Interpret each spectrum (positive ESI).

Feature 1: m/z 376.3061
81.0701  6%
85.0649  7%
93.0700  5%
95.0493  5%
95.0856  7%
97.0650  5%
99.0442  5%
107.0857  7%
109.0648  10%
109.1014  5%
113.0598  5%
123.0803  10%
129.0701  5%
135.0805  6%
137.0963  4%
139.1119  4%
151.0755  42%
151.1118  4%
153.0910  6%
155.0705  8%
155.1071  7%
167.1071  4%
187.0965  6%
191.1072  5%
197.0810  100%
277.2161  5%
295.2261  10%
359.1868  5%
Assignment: Likely formula C20H38O5 ([M+NH4]+, ion C20H42NO5+). Eluted at 500 s.

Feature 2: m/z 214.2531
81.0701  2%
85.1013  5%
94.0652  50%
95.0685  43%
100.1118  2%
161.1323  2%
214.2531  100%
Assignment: Composition C14H32N+; not identified further. Eluted at 502 s.

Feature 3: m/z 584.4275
154.1227  22% = C9H16NO+
168.1384  15% = C10H18NO+
170.1178  7% = C9H16NO2+
171.1492  18% = C9H19N2O+
182.1539  9% = C11H20NO+
185.1651  9% = C10H21N2O+
196.1696  11% = C12H22NO+
199.1802  4%
209.2016  5% = C13H25N2+
210.1853  100% = C13H24NO+
213.1959  3%
227.2119  25% = C13H27N2O+
337.2483  3%
351.2637  5% = C20H35N2O3+
355.2596  6% = C19H35N2O4+
361.2850  8% = C22H37N2O2+
369.2757  9% = C20H37N2O4+
379.2962  13% = C22H39N2O3+
380.2803  5% = C22H38NO4+
383.2919  3%
397.3062  41% = C22H41N2O4+
Assignment: Tentative composition C31H58N3O7+. This ion alone may not settle the call. Eluted at 503 s.

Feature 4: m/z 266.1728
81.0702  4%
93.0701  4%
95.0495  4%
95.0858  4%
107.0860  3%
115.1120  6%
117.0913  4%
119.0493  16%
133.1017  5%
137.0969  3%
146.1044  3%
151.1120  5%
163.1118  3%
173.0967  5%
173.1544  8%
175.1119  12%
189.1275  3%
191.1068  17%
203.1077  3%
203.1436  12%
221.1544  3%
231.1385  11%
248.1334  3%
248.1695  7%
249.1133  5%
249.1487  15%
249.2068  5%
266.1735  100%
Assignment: Composition C13H25NNaO3+; not identified further. This ion alone may not settle the call. Eluted at 504 s.

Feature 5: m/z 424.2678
85.0652  4%
89.0597  5%
95.0496  3%
95.0857  4%
99.0444  4%
101.0598  22% = C5H9O2+
107.0854  5% = C8H11+
133.1018  3%
135.0807  3%
153.0914  3%
167.1075  3%
194.1162  3%
389.1974  4%
392.2411  100% = C20H35NNaO5+
424.2694  48% = precursor
Assignment: Tentative composition C21H39NNaO6+. Eluted at 506 s.

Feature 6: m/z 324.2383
81.0700  4%
93.0701  4%
95.0856  53% = C7H11+
99.0442  6% = C5H7O2+
103.0390  15% = C4H7O3+
103.0754  28% = C5H11O2+
105.0702  4%
109.1013  3%
123.0805  17% = C8H11O+
127.1118  3%
137.0962  8% = C9H13O+
141.0911  15% = C8H13O2+
155.1068  8% = C9H15O2+
167.1068  25% = C10H15O2+
185.1174  100%
199.1330  62%
201.1482  4%
229.1435  21% = C12H21O4+
243.1590  16% = C13H23O4+
260.1854  5% = C13H26NO4+
261.1691  11% = C13H25O5+
275.1858  5% = C14H27O5+
289.1799  4%
307.1902  4%
Assignment: Likely formula C15H30O6 ([M+NH4]+, ion C15H34NO6+). Eluted at 507 s.

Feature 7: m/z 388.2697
81.0703  21% = C6H9+
85.0650  34% = C5H9O+
93.0700  20% = C7H9+
95.0492  17% = C6H7O+
95.0857  16% = C7H11+
97.0648  12% = C6H9O+
105.0699  14% = C8H9+
107.0857  28% = C8H11+
109.0650  14% = C7H9O+
109.1014  14% = C8H13+
111.0808  22% = C7H11O+
113.0599  13% = C6H9O2+
119.0856  14% = C9H11+
121.1013  16% = C9H13+
123.0807  32% = C8H11O+
125.0963  12% = C8H13O+
137.0962  12% = C9H13O+
151.0754  11% = C9H11O2+
153.0912  100% = C9H13O2+
163.1126  14% = C11H15O+
167.1069  13% = C10H15O2+
171.1017  53% = C9H15O3+
181.1224  44% = C11H17O2+
183.1014  12% = C10H15O3+
199.0962  21% = C10H15O4+
277.0436  82%
307.1135  15%
388.2643  12%
Assignment: Likely formula C20H34O6 ([M+NH4]+, ion C20H38NO6+). Eluted at 508 s.

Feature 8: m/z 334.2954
81.0703  3% = C6H9+
85.0651  3% = C5H9O+
86.0601  5% = C4H8NO+
88.0758  10% = C4H10NO+
93.0703  3% = C7H9+
95.0494  2% = C6H7O+
95.0856  3% = C7H11+
97.0652  3% = C6H9O+
99.0440  4% = C5H7O2+
107.0858  3% = C8H11+
109.1014  6% = C8H13+
111.0443  3% = C6H7O2+
114.0917  2% = C6H12NO+
124.0758  4% = C7H10NO+
129.0547  4% = C6H9O3+
130.0865  7% = C6H12NO2+
147.0659  2% = C6H11O4+
154.1227  25% = C9H16NO+
155.1264  8%
171.1493  5%
172.1338  17% = C9H18NO2+
172.1529  4%
199.0965  4%
204.1596  10% = C10H22NO3+
260.2228  6% = C14H30NO3+
299.1666  3%
317.1768  3%
334.2969  100% = precursor
Assignment: Tentative composition C18H40NO4+. Eluted at 510 s.

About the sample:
Source given for the study: environmental samples
MS platform: Q Exactive
Study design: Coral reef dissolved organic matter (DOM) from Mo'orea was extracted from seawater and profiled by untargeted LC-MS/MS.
Method: Q Exactive LC-MS/MS, PPL extract
Material: seawater DOM (PPL extract)
Setting: coral reef, Mo'orea
Study: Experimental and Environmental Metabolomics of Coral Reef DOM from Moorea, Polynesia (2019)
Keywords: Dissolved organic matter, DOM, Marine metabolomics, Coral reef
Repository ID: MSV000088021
